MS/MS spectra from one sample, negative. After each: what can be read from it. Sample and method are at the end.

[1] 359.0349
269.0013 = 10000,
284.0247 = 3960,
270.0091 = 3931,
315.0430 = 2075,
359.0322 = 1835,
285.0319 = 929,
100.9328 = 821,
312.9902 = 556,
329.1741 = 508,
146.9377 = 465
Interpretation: Losses from the precursor: CO2 to 315.0430. Tentative formulas, best first: C16H11N2O6S-, score 0.62. The first would be C16H12N2O6S as [M-H]-. Under C16H11N2O6S-: fragments: 315.0430 C15H11N2O4S-, 285.0319 C14H9N2O3S-. Retention 8.8 min. Energy setting: 35.

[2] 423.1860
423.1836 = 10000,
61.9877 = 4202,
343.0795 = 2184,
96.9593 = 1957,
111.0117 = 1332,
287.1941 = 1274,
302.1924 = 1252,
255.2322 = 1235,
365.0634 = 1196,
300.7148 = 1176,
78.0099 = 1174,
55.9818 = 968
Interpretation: Ion formula probably C21H28NO8-. The selected precursor is its M+1 isotope peak. Retention 8.9 min. Energy setting: 35.

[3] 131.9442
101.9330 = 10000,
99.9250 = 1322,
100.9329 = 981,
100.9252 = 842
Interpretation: Likely inorganic or metal-containing ion. (p = 0.80). Retention 9.0 min. Energy setting: 35.

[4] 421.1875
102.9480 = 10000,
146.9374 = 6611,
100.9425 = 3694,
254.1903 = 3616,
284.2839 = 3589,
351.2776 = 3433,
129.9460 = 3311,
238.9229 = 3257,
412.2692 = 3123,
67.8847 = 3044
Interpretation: Ion formula probably C22H29O8-. Another ion of the same compound would help confirm this. Some main peaks are unassigned, so the spectrum may be mixed. Retention 9.0 min. Energy setting: 35.

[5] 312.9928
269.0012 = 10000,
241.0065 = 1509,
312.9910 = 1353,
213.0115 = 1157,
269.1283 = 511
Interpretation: Ion C14H5N2O5S-, likely [M-H]- of C14H6N2O5S; structure open. (p = 0.72). Retention 9.0 min. Energy setting: 35.

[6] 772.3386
465.2329 = 10000,
130.0865 = 4487 "C6H12NO2-",
580.2594 = 3057,
483.2437 = 2932,
155.0452 = 2732 "C6H7N2O3-",
754.3232 = 1970 "C32H48N7O14- (loss of H2O)",
772.3329 = 1766 "C32H50N7O15- (precursor)",
183.1127 = 1426 "C9H15N2O2-",
201.1231 = 1399 "C9H17N2O3-",
209.0920 = 1152 "C10H13N2O3-",
439.2542 = 1036,
96.0084 = 954 "C4H2NO2-",
272.1602 = 934 "C12H22N3O4-",
421.2425 = 814,
228.1701 = 660 "C11H22N3O2-",
166.0865 = 578 "C9H12NO2-",
173.0559 = 555 "C6H9N2O4-",
226.1546 = 554 "C11H20N3O2-",
736.3096 = 523 "C32H46N7O13- (loss of 2 H2O)",
165.1023 = 511 "C9H13N2O-",
157.1337 = 456 "C8H17N2O-",
98.0239 = 430 "C4H4NO2-",
227.1024 = 424 "C10H15N2O4-"
Interpretation: Ion C32H50N7O15-, likely [M-H]- of C32H51N7O15; structure open. (p = 0.77). Retention 9.1 min. Energy setting: 35.

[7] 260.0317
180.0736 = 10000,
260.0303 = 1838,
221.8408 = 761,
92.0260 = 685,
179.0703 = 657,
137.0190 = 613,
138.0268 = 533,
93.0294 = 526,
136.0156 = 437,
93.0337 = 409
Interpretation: Ion formula C10H11O6S-; adduct and structure open. The selected precursor is its M+1 isotope peak. Retention 9.1 min. Energy setting: 35.

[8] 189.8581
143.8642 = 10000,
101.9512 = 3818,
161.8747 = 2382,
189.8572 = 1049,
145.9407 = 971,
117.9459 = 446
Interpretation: Likely inorganic or metal-containing ion. (p = 0.80). Retention 9.2 min. Energy setting: 35.

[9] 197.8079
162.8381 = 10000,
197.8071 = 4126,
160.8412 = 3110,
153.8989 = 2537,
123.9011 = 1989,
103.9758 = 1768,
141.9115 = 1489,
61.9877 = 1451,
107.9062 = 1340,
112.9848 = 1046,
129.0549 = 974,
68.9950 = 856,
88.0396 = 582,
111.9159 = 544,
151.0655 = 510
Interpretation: Likely inorganic or metal-containing ion. A better scan would help confirm this. (p = 0.76) The spectrum may be mixed. Retention 9.2 min. Energy setting: 35.

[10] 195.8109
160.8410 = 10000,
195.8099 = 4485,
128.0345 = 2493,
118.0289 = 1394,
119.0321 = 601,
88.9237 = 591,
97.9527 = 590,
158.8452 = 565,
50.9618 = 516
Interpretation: Likely inorganic or metal-containing ion. (p = 0.80). Retention 9.2 min. Energy setting: 35.

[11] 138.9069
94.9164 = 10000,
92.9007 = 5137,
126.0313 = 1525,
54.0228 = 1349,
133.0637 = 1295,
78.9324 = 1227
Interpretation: Likely inorganic or metal-containing ion. (p = 0.65). Retention 9.3 min. Energy setting: 35.

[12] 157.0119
89.0238 = 10000 "C3H5O3- (loss of CHNaO2)"
Interpretation: Ion formula probably C4H6NaO5-. Another ion of the same compound would help confirm this. (p = 0.62). Retention 9.3 min. Energy setting: 35.

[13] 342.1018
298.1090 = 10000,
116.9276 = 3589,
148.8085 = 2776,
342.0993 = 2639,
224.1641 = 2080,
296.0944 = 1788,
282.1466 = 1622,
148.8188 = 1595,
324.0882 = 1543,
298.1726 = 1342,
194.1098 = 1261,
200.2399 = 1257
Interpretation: Losses from the precursor: H2O to 324.0882, CO2 to 298.1090, CH2O2 to 296.0944. Retention 9.3 min. Energy setting: 35.

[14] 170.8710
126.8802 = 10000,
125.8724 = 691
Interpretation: Likely inorganic or metal-containing ion. A better scan would help confirm this. (p = 0.78). Retention 9.3 min. Energy setting: 35.

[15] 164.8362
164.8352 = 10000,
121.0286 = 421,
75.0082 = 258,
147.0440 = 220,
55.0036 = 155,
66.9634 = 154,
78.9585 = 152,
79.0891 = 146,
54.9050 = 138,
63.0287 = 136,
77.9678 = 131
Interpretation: Likely inorganic or metal-containing ion. A better scan would help confirm this. (p = 0.78). Retention 9.4 min. Energy setting: 35.

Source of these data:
Sample origin: Homo sapiens
Mass spectrometer: Thermo Fusion Tribrid Orbitrap
Sample metadata: clinical group: non-IBD control; material: colon biopsy; treatment: none (non-IBD control); chromatography: Reversed phase; ACQUITY UPLC CSH C18 (100 x 1 mm, 1.7 um); sample source: Biopsy; factor: Control
Data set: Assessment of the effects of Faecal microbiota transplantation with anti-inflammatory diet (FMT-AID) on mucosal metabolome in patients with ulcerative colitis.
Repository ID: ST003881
